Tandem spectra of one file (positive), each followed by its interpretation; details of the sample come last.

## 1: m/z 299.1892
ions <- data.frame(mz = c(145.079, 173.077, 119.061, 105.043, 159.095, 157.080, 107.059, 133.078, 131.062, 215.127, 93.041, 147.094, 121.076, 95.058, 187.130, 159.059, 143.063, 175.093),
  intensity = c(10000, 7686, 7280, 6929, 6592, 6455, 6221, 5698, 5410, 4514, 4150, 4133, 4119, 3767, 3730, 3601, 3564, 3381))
By mass alone: 121.076 C7H9N2+. RT 6.4 min.

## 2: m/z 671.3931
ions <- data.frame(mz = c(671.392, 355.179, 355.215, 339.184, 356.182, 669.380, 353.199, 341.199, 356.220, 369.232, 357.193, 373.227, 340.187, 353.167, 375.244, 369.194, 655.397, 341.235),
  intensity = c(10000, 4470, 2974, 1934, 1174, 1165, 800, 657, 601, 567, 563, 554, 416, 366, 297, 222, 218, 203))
Ion formula probably C40H56NaO7+. Another ion of the same compound would help confirm this. RT 6.5 min.

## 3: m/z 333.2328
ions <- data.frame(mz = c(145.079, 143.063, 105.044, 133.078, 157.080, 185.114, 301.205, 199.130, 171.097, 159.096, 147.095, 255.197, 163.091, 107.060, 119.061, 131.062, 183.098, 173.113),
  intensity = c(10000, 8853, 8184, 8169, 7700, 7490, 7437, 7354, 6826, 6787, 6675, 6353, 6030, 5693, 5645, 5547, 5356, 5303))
Ion formula probably C23H29N2+. Another ion of the same compound would help confirm this. Much of the strong signal is not assigned to this ion. RT 6.5 min.

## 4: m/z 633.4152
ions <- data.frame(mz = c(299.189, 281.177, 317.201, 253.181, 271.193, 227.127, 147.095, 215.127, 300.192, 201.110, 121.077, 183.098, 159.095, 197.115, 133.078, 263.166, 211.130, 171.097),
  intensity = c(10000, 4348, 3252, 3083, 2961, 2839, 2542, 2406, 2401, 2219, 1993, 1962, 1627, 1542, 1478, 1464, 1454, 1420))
Ion formula probably C40H57O6+. Another ion of the same compound would help confirm this. Much of the strong signal is not assigned to this ion. RT 6.4 min.

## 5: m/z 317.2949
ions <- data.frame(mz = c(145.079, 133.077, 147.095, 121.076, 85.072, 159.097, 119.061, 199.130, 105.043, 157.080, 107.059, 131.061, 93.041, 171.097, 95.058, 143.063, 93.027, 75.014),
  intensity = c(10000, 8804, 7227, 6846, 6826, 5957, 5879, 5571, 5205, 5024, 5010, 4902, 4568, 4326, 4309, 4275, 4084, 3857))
By mass alone: 121.076 C7H9N2+, 119.061 C7H7N2+. RT 6.5 min.

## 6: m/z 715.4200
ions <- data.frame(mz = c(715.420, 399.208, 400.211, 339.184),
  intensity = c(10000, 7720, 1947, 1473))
Ion formula probably C42H60NaO8+. Another ion of the same compound would help confirm this. RT 6.7 min.

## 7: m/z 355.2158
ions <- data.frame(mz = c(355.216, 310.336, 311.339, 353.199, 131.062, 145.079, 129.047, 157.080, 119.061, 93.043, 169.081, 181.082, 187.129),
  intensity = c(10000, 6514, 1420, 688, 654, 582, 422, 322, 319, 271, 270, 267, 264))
Ion formula probably C23H28N2Na+. This scan alone may not settle the call. RT 6.6 min.

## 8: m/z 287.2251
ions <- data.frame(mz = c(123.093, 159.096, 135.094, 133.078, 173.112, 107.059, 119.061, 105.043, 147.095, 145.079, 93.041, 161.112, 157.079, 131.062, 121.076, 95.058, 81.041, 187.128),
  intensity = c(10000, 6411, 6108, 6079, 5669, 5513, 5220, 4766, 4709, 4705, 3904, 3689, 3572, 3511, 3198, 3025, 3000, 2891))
By mass alone: 121.076 C7H9N2+, 119.061 C7H7N2+. RT 6.5 min.

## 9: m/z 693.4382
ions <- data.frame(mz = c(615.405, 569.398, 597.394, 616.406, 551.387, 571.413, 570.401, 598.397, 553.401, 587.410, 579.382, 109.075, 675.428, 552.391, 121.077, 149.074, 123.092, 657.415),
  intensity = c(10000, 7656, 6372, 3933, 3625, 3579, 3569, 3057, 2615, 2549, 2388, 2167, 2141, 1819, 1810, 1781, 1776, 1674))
Losses from the precursor: H2O to 675.428, 2 H2O to 657.415. Fragments: 615.405 C40H55O5+, 569.398 C39H53O3+. Ion formula probably C42H61O8+. RT 6.7 min.

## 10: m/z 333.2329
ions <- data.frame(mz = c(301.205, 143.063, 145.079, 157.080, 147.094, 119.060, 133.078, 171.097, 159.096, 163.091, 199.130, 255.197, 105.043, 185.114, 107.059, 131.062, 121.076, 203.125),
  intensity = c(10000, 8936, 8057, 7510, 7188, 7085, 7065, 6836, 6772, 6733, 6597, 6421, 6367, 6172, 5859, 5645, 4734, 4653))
Losses from the precursor: CH4O to 301.205. By mass alone: 121.076 C7H9N2+, 119.060 C7H7N2+. RT 6.6 min.

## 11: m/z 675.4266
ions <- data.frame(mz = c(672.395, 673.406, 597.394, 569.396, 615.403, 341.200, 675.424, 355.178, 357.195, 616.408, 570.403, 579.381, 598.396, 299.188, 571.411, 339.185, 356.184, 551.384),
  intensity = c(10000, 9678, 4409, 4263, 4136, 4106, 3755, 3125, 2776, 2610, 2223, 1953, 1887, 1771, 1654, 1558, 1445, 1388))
Losses from the precursor: C2H4O2 to 615.403. Ion formula probably C42H59O7+. This scan alone may not settle the call. RT 6.7 min.

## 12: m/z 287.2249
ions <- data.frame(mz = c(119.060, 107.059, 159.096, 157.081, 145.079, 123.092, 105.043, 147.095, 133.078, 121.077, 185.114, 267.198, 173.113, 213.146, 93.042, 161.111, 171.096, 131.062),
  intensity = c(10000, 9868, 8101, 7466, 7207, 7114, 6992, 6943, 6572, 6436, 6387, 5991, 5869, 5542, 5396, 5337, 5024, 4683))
By mass alone: 121.077 C7H9N2+, 119.060 C7H7N2+. RT 6.7 min.

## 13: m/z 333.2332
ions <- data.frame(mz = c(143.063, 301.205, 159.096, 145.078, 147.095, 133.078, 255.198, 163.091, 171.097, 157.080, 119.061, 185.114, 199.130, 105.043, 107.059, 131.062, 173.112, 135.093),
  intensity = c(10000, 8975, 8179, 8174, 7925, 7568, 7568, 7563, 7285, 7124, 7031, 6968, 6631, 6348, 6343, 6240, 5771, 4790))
Ion formula probably C23H29N2+. Another ion of the same compound would help confirm this. Much of the strong signal is not assigned to this ion. RT 6.6 min.

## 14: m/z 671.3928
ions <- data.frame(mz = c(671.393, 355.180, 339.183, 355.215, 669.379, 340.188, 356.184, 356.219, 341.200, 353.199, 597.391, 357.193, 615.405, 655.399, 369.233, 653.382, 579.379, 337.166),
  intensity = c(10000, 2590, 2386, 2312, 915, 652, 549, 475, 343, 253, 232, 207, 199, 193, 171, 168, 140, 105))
Ion formula probably C40H56NaO7+. Another ion of the same compound would help confirm this. RT 6.6 min.

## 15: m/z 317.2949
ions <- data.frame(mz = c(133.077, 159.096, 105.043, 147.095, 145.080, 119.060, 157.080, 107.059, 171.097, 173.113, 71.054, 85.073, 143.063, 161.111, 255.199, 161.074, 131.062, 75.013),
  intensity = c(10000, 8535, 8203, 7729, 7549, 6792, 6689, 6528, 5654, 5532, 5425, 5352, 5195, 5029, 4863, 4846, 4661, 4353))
Not annotated. RT 6.5 min.

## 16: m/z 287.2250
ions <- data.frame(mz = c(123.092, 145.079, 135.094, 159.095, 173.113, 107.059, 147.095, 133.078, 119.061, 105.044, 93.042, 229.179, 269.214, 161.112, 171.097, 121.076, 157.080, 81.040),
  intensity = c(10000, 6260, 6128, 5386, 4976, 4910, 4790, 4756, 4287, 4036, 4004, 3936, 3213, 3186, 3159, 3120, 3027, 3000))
Losses from the precursor: H2O to 269.214. By mass alone: 123.092 C7H11N2+, 121.076 C7H9N2+, 119.061 C7H7N2+. RT 6.5 min.

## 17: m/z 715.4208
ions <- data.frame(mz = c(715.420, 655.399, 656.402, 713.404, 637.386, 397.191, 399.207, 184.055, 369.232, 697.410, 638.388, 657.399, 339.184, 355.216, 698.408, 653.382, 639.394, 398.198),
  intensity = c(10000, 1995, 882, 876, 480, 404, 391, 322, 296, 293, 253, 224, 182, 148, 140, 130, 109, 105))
Losses from the precursor: H2O to 697.410, C2H4O2 to 655.399. RT 6.6 min.

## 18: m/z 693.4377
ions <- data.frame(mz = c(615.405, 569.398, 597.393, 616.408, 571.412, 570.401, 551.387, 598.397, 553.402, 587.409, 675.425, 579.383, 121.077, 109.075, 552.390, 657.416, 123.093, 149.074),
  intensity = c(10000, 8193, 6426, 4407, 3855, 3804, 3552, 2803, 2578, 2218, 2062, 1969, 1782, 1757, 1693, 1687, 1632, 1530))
Losses from the precursor: H2O to 675.425, 2 H2O to 657.416. Main product ions: 615.405 C40H55O5+, 597.393 C40H53O4+, 569.398 C39H53O3+. Ion formula probably C42H61O8+. RT 6.7 min.

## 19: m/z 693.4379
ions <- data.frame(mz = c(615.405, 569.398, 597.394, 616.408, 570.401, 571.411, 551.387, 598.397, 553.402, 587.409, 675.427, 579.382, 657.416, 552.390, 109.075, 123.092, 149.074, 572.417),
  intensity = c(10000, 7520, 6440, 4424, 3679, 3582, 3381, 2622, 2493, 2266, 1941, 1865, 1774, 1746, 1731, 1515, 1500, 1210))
Losses from the precursor: H2O to 675.427, 2 H2O to 657.416. Peaks explained: 675.427 C42H59O7+, 615.405 C40H55O5+, 597.394 C40H53O4+, 587.409 C39H55O4+, 569.398 C39H53O3+, 551.387 C39H51O2+. Ion formula probably C42H61O8+. Estimated probability 0.59. RT 6.7 min.
Structure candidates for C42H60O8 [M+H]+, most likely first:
  CC(=O)OC1CC(C)=CCCC(C)CC(=O)CC23C(=O)OC(C1C(C)C)C2CC(C)=C1CCC2=CCCC(C)(OC2=O)C(O)CCC(C)=CC13 22%
  other 78%

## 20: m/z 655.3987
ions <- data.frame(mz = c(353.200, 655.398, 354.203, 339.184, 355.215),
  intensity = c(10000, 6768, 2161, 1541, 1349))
Ion C40H56NaO6+, likely [M+Na]+ of C40H56O6; structure open. Much of the strong signal is not assigned to this ion. RT 6.5 min.

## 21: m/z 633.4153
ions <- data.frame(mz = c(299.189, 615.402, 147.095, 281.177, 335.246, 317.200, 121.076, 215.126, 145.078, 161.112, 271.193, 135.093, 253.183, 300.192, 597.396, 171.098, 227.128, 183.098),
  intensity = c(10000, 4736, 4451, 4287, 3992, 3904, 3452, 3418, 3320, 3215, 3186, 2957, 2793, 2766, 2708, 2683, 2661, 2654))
Ion formula probably C40H57O6+. Another ion of the same compound would help confirm this. Much of the strong signal is not assigned to this ion. RT 6.5 min.

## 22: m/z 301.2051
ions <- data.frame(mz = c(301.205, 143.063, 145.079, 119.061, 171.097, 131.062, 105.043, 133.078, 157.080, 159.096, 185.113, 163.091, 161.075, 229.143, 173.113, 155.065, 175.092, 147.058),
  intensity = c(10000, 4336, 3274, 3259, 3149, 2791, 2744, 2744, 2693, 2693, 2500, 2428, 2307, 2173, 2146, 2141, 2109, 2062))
No annotation. RT 6.6 min.

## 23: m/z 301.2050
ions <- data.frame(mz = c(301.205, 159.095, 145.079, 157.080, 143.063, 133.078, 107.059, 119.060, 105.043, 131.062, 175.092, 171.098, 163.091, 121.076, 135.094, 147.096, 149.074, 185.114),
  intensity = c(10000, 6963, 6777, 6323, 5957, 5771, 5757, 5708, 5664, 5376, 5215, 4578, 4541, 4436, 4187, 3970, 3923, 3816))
Unassigned. RT 6.6 min.

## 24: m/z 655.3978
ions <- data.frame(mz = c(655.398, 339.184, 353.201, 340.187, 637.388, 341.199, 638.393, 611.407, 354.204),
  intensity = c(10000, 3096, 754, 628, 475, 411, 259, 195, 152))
Fragments: 637.388 C40H54NaO5+, 611.407 C39H56NaO4+. Ion C40H56NaO6+, likely [M+Na]+ of C40H56O6; structure open. RT 6.4 min.

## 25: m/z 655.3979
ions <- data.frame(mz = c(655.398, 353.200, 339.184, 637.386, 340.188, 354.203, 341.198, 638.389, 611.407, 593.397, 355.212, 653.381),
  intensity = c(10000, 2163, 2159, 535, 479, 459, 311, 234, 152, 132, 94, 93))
Losses from the precursor: H2O to 637.386. Fragment formulas: 637.386 C40H54NaO5+, 611.407 C39H56NaO4+, 593.397 C39H54NaO3+, 355.212 C19H31O6+. Ion C40H56NaO6+, likely [M+Na]+ of C40H56O6; structure open. RT 6.4 min.

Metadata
Organism: Sarcophyton glaucum
Acquired on: maXis
Setting: Peleliu
Method: C18 reverse phase, ESI positive, maXis
Extract: dichloromethane-methanol (1:1)
Material: soft coral crude extract
Strain: S. glaucum clade F
Latitude and longitude as deposited: 6.98 N, 134.22 E
Study: Sarcophyton coral samples from Palau
MassIVE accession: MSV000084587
